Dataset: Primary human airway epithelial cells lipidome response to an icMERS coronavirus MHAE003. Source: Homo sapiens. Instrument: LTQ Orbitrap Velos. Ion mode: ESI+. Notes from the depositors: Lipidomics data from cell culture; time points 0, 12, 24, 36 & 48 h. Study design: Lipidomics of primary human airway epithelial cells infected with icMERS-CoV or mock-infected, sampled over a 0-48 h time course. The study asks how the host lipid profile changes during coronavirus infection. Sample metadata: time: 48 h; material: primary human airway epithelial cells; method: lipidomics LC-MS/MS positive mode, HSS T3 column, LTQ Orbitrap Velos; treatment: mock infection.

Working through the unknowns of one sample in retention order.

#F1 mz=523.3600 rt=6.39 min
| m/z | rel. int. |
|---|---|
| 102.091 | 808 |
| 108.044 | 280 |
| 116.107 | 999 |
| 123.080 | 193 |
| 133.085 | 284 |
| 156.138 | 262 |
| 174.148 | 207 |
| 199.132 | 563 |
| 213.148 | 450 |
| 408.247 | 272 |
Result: Formula: undetermined. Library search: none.

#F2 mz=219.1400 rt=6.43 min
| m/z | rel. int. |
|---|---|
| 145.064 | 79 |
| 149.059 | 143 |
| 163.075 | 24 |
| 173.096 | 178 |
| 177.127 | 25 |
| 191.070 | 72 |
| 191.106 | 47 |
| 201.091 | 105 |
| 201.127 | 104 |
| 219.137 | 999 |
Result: Formula: undetermined. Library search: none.

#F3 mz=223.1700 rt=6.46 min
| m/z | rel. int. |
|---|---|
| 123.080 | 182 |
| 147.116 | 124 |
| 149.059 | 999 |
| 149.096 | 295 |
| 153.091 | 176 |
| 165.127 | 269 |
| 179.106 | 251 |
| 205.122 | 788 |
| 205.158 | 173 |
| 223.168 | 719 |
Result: Likely formula C14H22O2 ([M+H]+, ion C14H23O2+).

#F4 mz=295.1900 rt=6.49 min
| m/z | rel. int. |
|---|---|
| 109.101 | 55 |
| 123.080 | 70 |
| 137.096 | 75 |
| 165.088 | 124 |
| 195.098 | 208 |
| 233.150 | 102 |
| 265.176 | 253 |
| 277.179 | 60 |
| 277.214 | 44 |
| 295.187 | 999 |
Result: Composition C17H27O4+; not identified further.

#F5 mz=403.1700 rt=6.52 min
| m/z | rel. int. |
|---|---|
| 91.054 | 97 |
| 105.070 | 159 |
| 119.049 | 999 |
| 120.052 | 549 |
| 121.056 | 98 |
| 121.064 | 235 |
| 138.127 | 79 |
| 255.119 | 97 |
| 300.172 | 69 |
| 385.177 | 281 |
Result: Low-mass fragments fit 138.127 C9H16N+, 105.070 C8H9+, 91.054 C7H7+. Tentative formulas, best first: C18H31N2O4S2+ (score 0.12, explains 85%); C17H27N2O9+ (score 0.09, explains 77%). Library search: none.

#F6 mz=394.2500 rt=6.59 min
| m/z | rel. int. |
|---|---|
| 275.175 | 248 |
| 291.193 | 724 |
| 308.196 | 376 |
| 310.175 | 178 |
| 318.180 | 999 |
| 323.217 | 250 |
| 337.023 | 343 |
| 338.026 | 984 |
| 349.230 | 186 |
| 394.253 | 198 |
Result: Precursor loses CH3NO to 349.230. Formula: undetermined. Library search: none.

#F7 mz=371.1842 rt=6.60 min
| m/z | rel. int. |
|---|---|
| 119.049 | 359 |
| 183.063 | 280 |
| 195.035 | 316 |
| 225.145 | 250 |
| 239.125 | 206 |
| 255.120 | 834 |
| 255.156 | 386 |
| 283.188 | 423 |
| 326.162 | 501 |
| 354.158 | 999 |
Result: Precursor loses NH3 to 354.158, CH3NO to 326.162. Formula: undetermined. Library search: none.

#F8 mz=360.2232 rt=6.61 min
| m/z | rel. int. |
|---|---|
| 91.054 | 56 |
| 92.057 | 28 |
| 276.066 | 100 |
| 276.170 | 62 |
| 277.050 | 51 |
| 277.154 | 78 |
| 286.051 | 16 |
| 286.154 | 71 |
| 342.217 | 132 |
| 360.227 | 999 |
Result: Low-mass fragments fit 91.054 C7H7+. Often a marker: 91.054 (benzyl or tropylium); isomers are possible. Formula: undetermined. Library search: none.

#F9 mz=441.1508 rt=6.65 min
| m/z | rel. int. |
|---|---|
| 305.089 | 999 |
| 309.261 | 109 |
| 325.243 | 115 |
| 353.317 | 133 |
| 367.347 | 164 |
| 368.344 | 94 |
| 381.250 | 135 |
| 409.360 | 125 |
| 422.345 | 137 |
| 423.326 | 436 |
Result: Composition C22H26NaO8+; not identified further. This scan alone may not settle the call. Much of the strong signal is not assigned to this ion.

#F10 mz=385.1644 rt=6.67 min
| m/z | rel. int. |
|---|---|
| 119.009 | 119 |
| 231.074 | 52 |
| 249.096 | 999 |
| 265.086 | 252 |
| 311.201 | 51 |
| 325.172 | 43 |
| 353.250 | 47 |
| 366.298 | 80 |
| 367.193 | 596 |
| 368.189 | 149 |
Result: Composition C22H25O6+; not identified further. This scan alone may not settle the call. Much of the strong signal is not assigned to this ion.

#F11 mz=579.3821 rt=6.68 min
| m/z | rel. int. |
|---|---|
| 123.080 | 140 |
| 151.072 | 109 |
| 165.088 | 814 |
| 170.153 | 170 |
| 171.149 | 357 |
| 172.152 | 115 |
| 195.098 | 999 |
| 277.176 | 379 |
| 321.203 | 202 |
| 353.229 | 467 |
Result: Formula: undetermined. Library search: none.

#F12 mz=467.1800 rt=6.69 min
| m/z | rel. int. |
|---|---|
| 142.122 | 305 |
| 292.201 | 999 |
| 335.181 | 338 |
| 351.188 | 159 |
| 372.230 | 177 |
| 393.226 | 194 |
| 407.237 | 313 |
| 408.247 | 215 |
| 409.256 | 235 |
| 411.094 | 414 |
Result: Formula: undetermined. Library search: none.

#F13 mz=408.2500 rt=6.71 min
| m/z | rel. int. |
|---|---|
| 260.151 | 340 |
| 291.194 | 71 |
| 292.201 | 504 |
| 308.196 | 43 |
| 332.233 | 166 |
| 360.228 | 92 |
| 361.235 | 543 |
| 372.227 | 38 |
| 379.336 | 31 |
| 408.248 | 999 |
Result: Tentative formulas, best first: C19H39NO6P+ (score 0.11, explains 87%). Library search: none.

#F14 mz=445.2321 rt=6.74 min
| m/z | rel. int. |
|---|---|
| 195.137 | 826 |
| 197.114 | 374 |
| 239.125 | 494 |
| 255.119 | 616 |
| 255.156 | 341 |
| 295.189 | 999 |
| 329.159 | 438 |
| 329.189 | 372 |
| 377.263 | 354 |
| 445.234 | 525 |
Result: Formula: undetermined. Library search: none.

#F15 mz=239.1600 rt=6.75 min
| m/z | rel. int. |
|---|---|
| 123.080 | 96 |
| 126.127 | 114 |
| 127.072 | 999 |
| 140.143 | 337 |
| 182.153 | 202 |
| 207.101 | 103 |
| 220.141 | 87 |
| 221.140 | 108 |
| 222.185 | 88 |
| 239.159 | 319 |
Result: Formula: undetermined. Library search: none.

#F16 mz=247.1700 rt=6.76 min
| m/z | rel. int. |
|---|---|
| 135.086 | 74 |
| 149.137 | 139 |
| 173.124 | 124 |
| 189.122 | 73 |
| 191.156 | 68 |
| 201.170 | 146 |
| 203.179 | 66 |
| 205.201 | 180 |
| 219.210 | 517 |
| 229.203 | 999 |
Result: Best ion formula, uncertain: C16H23O2+. This scan alone may not settle the call. Much of the strong signal is not assigned to this ion.

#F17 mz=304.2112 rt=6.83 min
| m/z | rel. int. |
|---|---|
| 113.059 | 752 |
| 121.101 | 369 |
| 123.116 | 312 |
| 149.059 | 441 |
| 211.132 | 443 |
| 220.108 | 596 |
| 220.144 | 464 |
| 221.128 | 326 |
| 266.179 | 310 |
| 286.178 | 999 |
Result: Low-mass fragments fit 123.116 C9H15+. Tentative formulas, best first: C15H30NO5+ (score 0.35, explains 63%). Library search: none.

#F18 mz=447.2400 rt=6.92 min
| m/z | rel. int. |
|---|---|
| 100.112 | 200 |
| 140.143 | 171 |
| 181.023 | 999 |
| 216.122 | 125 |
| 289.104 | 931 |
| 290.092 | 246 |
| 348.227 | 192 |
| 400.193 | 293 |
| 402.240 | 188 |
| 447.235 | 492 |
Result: Low-mass fragments fit 140.143 C9H18N+, 100.112 C6H14N+. Formula: undetermined. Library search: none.

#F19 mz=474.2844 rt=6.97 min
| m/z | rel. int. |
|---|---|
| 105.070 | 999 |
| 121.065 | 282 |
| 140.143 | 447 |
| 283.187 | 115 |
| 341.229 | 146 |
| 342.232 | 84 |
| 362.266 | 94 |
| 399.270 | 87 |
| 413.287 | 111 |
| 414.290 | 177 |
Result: Low-mass fragments fit 140.143 C9H18N+, 105.070 C8H9+. Formula: undetermined. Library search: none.

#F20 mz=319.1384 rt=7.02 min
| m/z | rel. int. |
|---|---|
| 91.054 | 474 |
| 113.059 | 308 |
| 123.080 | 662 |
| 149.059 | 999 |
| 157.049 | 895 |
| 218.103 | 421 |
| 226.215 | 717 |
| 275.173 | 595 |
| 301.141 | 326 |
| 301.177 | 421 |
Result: Best ion formula, uncertain: C14H23O8+. This scan alone may not settle the call.

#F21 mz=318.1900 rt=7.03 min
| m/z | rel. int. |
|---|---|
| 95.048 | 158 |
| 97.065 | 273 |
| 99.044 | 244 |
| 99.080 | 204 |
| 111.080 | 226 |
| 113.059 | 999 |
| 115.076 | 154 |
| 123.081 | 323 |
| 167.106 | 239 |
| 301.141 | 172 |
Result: Tentative formulas, best first: C15H28NO6+ (score 0.58, explains 83%). If C15H28NO6+: fragment formulas: 167.106 C10H15O2+, 123.081 C8H11O+, 115.076 C6H11O2+, 113.059 C6H9O2+, 111.080 C7H11O+, 99.080 C6H11O+, 99.044 C5H7O2+, 97.065 C6H9O+, 95.048 C6H7O+. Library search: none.

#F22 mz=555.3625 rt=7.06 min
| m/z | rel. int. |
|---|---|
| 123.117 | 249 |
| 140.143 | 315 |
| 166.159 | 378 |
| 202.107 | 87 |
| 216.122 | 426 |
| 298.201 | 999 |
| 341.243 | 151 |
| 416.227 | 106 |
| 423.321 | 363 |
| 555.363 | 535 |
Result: Precursor loses C5H8O4 to 423.321. Low-mass fragments fit 166.159 C11H20N+, 140.143 C9H18N+, 123.117 C9H15+. Tentative formulas, best first: C29H51N2O8+ (score 0.14, explains 96%). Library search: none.

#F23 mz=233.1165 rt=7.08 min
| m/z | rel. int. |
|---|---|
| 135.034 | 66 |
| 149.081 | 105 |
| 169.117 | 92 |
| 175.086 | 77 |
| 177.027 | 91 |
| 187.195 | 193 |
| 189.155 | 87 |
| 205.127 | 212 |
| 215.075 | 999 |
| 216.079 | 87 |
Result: Composition C14H17O3+; not identified further. This scan alone may not settle the call. Much of the strong signal is not assigned to this ion.

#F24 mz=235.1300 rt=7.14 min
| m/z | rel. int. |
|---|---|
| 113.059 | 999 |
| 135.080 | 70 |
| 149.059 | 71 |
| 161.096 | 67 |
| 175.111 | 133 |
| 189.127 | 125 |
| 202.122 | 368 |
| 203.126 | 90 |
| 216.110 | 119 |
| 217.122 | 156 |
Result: Best ion formula, uncertain: C14H19O3+.
Assigned peaks: 113.059 C6H9O2+; 135.080 C9H11O+; 149.059 C9H9O2+; 161.096 C11H13O+; 175.111 C12H15O+; 189.127 C13H17O+; 217.122 C14H17O2+

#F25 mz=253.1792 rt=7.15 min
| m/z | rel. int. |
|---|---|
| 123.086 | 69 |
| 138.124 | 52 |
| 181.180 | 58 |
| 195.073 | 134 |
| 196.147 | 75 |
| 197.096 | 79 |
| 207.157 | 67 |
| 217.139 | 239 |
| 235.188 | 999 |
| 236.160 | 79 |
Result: Composition C15H25O3+; not identified further. This scan alone may not settle the call. Much of the strong signal is not assigned to this ion.

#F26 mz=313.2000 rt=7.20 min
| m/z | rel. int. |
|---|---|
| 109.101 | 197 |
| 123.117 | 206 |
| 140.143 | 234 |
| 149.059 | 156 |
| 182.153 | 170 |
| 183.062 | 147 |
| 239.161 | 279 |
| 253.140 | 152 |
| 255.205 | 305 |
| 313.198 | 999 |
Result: Best ion formula, uncertain: C17H29O5+.

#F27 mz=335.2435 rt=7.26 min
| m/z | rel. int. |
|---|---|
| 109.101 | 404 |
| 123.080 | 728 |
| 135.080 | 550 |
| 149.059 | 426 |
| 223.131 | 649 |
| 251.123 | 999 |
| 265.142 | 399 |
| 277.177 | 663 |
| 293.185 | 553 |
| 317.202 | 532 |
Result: Low-mass fragments fit 109.101 C8H13+. Formula: undetermined. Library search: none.

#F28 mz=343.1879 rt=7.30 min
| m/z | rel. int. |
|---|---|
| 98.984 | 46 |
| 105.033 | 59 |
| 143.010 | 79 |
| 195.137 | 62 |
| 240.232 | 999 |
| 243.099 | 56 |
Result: Best ion formula, uncertain: C14H32O7P+. This scan alone may not settle the call.

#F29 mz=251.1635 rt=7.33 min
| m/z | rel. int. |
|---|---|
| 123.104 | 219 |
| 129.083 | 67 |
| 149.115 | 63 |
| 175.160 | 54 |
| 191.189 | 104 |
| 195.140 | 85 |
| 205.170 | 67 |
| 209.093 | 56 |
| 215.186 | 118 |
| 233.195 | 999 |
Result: Composition C15H23O3+; not identified further. This scan alone may not settle the call. Much of the strong signal is not assigned to this ion.

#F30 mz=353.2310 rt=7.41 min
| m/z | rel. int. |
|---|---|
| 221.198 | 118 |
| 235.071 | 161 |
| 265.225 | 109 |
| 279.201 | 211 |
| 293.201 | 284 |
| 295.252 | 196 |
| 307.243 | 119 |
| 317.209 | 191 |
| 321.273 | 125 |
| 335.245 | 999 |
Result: Best ion formula, uncertain: C20H33O5+. This scan alone may not settle the call. Much of the strong signal is not assigned to this ion.
